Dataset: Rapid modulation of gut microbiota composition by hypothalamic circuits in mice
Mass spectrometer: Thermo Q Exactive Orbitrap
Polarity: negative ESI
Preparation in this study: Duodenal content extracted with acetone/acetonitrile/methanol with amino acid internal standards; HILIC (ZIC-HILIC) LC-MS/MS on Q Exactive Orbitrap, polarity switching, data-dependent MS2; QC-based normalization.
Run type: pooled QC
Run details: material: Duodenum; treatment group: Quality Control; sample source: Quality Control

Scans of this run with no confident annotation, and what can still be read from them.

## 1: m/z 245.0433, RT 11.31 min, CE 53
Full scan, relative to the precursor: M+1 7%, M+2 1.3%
	51.170 5%
	52.230 4%
	61.988 63%
	65.225 5%
	78.959 100% <O3P->
	83.449 6%
	94.093 6%
	104.382 7%
	127.638 5%
	130.612 6%
	150.241 6%
	154.699 6%
	199.647 5%
-> The ion is C6H14O8P-.

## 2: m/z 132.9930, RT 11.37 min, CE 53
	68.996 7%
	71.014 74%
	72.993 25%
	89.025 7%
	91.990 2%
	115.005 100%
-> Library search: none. No confident formula. The spectrum may be mixed.

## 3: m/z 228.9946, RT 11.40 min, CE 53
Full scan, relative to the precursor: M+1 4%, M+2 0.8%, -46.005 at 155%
	50.076 10%
	68.996 100% <CF3->
	69.999 25%
	74.917 9%
	91.991 15%
	110.983 10%
	112.988 12%
	113.991 13%
	140.821 10%
-> Ion formula probably C4H3F6O4-. A better scan would help confirm this.

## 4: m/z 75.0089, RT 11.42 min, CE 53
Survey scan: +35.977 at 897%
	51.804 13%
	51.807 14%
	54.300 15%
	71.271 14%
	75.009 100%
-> The ion is C2H3O3-. Possibly formed in the source.

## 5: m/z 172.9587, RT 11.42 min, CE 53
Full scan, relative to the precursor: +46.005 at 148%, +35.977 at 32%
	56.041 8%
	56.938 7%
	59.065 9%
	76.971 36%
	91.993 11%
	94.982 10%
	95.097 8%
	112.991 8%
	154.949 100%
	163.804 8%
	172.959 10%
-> Likely inorganic or metal-containing ion.

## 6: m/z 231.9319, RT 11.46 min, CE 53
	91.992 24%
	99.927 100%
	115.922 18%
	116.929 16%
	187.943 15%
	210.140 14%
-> Likely inorganic or metal-containing ion.

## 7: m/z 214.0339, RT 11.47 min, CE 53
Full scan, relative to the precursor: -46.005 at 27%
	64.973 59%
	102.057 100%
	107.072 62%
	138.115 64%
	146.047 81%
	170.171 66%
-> Ion formula probably C6H9NNaO6-. This ion alone may not settle the call. Some main peaks are unassigned, so the spectrum may be mixed.

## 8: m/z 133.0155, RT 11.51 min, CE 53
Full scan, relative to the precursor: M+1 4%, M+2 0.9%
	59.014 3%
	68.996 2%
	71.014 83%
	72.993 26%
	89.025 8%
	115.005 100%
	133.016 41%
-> Ion formula probably C5HN4O-. A better scan would help confirm this.

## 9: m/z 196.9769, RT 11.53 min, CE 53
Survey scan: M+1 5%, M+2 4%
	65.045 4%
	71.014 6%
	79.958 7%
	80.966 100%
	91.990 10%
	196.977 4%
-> Likely inorganic or metal-containing ion.

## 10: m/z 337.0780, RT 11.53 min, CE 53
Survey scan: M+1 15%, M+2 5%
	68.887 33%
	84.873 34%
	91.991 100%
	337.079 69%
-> Likely ascorbyl glucoside, O=C1OC(C(O)CO)C(O)=C1OC1OC(CO)C(O)C(O)C1O or a close isomer (C12H18O11, [M-H]-). A better scan would help confirm this.
Candidates for C12H18O11 [M-H]-, with the chance of each: ascorbyl glucoside, O=C1OC(C(O)CO)C(O)=C1OC1OC(CO)C(O)C(O)C1O (0.34); CC1OC(OOC2=C(O)C(C(O)CO)OC2=O)C(O)C(O)C1O (0.04); O=C1OC(C(O)CO)C(=O)C1OC1OC(CO)C(O)C(O)C1O (0.04); other (0.58)

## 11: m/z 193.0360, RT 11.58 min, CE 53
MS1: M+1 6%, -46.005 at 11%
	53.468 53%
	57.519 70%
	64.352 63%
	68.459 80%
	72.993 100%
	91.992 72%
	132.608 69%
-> Ion formula probably C6H9O7-. A better scan would help confirm this. Some main peaks are unassigned, so the spectrum may be mixed.

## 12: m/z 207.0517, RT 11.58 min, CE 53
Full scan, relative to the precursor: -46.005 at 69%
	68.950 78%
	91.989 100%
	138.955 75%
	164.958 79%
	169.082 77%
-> Ion formula probably C7H11O7-. A better scan would help confirm this. Some main peaks are unassigned, so the spectrum may be mixed.

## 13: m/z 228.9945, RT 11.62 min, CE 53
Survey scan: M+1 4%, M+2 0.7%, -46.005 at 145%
	68.996 100% <CF3->
	112.987 33%
	182.990 8% <C3HF6O2- loss of CH2O2>
-> The ion is C4H3F6O4-. Likely class: Organooxygen compounds.

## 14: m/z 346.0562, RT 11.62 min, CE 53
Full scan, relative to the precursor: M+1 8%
	78.959 100% <O3P- metaphosphate>
	96.971 6%
	107.038 5%
	134.048 8%
	346.057 9% <precursor>
-> Likely adenosine 5'-monophosphate, Nc1ncnc2c1ncn2C1OC(COP(=O)(O)O)C(O)C1O (C10H14N5O7P, [M-H]-). Likely class: Purine nucleotides.
Candidates for C10H14N5O7P [M-H]-, with the chance of each: adenosine 5'-monophosphate, Nc1ncnc2c1ncn2C1OC(COP(=O)(O)O)C(O)C1O (0.84); other (0.16)

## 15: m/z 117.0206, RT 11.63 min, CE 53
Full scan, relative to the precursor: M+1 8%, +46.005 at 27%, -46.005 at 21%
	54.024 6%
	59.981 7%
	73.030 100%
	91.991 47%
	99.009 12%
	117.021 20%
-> Ion formula probably C5HN4-. This ion alone may not settle the call.

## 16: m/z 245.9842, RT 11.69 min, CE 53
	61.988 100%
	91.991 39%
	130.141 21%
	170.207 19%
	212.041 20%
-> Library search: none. Tentative formulas, best first: C4H9NO7PS-, score 0.39.

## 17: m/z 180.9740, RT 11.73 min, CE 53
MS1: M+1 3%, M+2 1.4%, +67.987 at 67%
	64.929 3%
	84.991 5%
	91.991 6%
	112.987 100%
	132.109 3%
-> Likely inorganic or metal-containing ion.

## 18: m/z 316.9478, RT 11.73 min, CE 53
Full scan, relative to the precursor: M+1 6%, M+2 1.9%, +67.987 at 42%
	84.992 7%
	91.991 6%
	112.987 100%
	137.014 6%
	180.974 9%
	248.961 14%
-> Reads as salt cluster ion (C5HO6F6Na2-).

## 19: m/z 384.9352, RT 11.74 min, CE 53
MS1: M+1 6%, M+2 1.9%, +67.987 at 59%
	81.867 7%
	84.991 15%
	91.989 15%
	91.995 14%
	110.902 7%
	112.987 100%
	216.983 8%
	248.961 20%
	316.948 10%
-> Reads as salt cluster ion (C6O6F9Na2-).

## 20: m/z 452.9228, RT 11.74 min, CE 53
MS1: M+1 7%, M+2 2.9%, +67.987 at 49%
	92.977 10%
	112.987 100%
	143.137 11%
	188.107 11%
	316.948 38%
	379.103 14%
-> Likely inorganic or metal-containing ion.

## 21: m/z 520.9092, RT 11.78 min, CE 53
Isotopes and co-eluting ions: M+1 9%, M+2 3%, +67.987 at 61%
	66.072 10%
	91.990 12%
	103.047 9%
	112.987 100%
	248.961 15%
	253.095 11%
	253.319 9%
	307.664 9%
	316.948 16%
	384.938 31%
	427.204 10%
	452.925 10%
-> Likely inorganic or metal-containing ion.

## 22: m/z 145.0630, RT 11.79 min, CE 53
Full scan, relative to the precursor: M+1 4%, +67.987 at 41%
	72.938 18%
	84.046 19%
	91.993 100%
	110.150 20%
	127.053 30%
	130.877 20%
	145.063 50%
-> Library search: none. No confident formula. Neutral losses: H2O to 127.053.

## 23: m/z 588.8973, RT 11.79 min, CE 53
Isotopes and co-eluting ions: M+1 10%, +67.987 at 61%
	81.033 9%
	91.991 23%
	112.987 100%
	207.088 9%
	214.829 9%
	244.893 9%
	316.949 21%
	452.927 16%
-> Likely inorganic or metal-containing ion.

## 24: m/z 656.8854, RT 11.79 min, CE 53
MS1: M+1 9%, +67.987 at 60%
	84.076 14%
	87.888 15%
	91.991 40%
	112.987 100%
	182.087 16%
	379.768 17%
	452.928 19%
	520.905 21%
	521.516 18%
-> Likely inorganic or metal-containing ion.

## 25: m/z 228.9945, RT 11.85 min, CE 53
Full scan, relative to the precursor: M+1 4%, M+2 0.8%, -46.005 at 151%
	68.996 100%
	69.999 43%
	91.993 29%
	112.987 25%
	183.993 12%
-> The ion is C4H3F6O4-. A better scan would help confirm this.

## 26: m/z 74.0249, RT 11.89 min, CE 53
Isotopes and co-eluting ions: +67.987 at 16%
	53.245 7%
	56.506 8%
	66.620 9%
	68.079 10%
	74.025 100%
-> Ion formula probably C2H4NO2-. Possibly formed in the source.

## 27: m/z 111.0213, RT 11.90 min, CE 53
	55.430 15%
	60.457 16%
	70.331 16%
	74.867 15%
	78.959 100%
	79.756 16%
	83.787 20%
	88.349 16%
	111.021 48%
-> Likely inorganic or metal-containing ion. A better scan would help confirm this.

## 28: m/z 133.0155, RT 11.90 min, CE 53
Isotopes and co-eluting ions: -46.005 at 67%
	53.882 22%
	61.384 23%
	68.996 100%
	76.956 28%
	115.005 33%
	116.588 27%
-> Ion formula probably C5HN4O-. A better scan would help confirm this. Some main peaks are unassigned, so the spectrum may be mixed.

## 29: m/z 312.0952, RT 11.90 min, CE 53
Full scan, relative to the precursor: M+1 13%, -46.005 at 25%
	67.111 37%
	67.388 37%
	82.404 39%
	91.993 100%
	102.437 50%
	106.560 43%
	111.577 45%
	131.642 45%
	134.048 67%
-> Ion formula probably C11H14N5O6-. Some main peaks are unassigned, so the spectrum may be mixed.
